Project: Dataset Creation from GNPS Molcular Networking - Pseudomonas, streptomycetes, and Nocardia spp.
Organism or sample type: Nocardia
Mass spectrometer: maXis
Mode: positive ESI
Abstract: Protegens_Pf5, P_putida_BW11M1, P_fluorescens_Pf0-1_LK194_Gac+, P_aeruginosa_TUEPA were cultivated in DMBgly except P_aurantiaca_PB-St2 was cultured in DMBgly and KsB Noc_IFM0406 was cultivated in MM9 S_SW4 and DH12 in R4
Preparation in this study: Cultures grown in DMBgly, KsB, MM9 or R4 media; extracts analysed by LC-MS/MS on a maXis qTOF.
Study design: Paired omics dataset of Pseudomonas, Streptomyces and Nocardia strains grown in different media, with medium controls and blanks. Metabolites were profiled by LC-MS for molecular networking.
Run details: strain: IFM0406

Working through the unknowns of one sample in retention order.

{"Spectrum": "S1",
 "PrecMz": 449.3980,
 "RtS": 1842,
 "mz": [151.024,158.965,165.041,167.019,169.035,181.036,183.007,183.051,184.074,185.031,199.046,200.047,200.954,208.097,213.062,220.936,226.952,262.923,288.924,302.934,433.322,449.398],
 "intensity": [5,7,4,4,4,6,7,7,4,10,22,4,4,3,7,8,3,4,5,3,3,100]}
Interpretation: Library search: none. Formula: undetermined.

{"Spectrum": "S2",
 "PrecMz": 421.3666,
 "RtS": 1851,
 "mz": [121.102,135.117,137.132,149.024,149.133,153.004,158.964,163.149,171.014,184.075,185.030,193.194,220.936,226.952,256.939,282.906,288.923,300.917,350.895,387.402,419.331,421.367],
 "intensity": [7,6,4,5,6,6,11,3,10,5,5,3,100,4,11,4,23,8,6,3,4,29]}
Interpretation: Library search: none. Formula: undetermined. Low-mass fragments fit 149.133 C11H17+, 135.117 C10H15+, 121.102 C9H13+.

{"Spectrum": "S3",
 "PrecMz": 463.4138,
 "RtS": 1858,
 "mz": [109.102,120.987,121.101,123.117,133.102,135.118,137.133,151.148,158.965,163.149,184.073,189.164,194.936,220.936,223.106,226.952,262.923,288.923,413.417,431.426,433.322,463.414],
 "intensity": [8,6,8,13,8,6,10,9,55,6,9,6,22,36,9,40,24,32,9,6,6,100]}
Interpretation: Ion formula probably C30H55O3+.

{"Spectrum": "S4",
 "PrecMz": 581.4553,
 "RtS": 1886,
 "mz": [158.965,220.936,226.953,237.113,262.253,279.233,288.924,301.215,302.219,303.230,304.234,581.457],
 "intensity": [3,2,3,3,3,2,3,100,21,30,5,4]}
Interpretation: Ion C36H62NaO4+, likely [M+Na]+ of C36H62O4; structure open. Likely class: Fatty Acyls. Estimated probability 0.96.
Structure candidates for C36H62O4 [M+Na]+, most likely first: FAHFA 18:2/18:2, CCCCCC=CCC=CCCCCCCCC(=O)OC(C=CCC=CCCCCC)CCCCCCC(=O)O (0.23); CCCCCC=CCC=CCCCCCCCC(=O)OC(C=CC=CCCCCCCCC(=O)O)CCCCC (0.11); none of these (0.66)
Peak formulas, by exact mass: 303.230: C18H32NaO2+; 581.457: C36H62NaO4+ precursor

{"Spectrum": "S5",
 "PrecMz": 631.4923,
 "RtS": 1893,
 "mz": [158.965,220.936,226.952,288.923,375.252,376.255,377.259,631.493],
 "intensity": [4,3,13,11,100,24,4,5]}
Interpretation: Ion formula probably C39H67O6+. Estimated probability 0.52.
Peak formulas, by exact mass: 375.252: C23H35O4+; 631.493: C39H67O6+ precursor

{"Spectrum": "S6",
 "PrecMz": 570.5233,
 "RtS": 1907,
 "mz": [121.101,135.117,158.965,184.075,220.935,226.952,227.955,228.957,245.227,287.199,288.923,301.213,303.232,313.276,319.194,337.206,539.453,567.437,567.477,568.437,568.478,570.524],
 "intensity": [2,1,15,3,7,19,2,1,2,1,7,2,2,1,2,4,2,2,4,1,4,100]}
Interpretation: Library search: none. Formula: undetermined. Low-mass fragments fit 135.117 C10H15+, 121.101 C9H13+.

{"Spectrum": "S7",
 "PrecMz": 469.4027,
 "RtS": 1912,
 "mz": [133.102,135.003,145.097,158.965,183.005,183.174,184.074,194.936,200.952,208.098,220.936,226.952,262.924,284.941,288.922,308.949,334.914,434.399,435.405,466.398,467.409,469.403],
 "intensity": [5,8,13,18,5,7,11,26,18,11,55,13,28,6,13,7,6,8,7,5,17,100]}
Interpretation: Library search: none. Formula: undetermined. Low-mass fragments fit 145.097 C6H13N2O2+, 133.102 C10H13+.

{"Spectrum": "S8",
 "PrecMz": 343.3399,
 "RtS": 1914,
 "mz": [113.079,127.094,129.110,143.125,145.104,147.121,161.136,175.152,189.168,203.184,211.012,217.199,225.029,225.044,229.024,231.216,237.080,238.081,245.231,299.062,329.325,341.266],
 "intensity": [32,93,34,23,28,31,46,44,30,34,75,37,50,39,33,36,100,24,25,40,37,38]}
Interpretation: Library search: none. Formula: undetermined.

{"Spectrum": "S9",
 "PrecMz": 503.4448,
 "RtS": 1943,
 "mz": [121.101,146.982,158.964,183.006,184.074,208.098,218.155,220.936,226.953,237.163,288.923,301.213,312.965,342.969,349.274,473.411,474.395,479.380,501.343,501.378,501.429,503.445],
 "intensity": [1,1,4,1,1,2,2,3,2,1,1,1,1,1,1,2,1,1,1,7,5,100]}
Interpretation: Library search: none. Formula: undetermined. Low-mass fragments fit 121.101 C9H13+.

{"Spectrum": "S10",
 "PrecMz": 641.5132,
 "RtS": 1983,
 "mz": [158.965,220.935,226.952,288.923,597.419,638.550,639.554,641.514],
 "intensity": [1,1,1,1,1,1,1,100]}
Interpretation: Ion formula probably C41H69O5+. This scan alone may not settle the call.

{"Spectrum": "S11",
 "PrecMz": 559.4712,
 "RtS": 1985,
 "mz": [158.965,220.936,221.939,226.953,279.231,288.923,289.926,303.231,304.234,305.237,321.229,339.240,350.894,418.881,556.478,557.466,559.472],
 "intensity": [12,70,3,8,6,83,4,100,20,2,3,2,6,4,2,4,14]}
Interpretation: Ion formula probably C36H63O4+. This spectrum alone may not be enough to confirm it. Some main peaks are unassigned, so the spectrum may be mixed.

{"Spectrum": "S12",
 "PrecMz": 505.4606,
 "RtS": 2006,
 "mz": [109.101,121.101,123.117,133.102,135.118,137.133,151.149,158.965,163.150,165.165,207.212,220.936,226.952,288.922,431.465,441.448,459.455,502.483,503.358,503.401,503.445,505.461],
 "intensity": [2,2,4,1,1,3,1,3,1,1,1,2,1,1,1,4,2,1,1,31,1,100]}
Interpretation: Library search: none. Formula: undetermined. Precursor loses CH2O2 + H2O to 441.448. Low-mass fragments fit 137.133 C10H17+, 123.117 C9H15+, 121.101 C9H13+, 109.101 C8H13+.

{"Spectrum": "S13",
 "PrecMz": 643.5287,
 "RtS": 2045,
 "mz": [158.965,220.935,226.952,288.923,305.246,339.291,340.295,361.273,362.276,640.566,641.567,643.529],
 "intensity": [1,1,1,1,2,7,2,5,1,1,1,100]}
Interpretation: Ion formula probably C41H71O5+. This scan alone may not settle the call. Estimated probability 0.73.
Peak formulas, by exact mass: 305.246: C20H33O2+; 339.291: C21H39O3+; 361.273: C23H37O3+; 643.529: C41H71O5+ precursor

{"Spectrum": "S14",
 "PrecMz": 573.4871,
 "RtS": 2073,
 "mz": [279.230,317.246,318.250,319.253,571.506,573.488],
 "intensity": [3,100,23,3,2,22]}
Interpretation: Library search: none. Tentative formulas, best first: C37H65O4+ (score 0.48, explains 45%).

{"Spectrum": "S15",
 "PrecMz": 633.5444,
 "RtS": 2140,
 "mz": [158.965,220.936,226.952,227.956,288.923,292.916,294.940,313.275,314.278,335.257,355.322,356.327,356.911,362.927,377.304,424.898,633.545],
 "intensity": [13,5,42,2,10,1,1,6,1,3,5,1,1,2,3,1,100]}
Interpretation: Ion formula probably C38H74NaO5+.

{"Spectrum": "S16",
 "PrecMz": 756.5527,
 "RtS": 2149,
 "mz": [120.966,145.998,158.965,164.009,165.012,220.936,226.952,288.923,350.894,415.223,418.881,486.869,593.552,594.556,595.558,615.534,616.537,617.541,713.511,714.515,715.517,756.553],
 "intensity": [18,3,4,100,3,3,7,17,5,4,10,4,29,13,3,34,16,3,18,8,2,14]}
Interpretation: Ion C40H80NNaO8P+, likely [M+Na]+ of C40H80NO8P; structure open. Likely class: Glycerophospholipids. Estimated probability 0.81.
Peak formulas, by exact mass: 164.009: C2H8NNaO4P+; 615.534: C38H72NaO4+ loss of C2H8NO4P; 713.511: C38H75NaO8P+ loss of C2H5N; 756.553: C40H80NNaO8P+ precursor

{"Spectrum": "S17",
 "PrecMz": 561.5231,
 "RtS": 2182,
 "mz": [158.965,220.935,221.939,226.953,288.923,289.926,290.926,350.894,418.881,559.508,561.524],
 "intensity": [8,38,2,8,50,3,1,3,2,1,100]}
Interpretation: Likely inorganic or metal-containing ion. Estimated probability 0.80.

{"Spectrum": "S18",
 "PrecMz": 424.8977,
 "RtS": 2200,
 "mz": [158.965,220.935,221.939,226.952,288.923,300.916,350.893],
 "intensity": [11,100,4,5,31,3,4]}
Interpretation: Likely inorganic or metal-containing ion. Estimated probability 0.80.

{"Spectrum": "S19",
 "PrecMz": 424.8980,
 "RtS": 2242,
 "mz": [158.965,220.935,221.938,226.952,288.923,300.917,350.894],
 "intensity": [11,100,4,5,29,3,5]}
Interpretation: Likely inorganic or metal-containing ion. Estimated probability 0.80.

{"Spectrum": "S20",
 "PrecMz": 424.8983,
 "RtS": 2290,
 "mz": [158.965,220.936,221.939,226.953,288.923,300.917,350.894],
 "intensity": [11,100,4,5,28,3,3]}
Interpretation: Likely inorganic or metal-containing ion. Estimated probability 0.80.

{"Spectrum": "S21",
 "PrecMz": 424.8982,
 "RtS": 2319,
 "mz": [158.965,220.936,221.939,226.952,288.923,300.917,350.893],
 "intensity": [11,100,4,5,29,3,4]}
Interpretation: Likely inorganic or metal-containing ion. Estimated probability 0.80.

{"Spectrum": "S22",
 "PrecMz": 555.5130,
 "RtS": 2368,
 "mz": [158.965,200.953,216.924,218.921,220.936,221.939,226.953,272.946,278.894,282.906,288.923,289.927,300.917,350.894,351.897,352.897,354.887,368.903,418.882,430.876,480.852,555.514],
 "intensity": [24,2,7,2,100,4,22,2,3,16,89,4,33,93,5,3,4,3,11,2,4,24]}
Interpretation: Likely inorganic or metal-containing ion. Estimated probability 0.80.
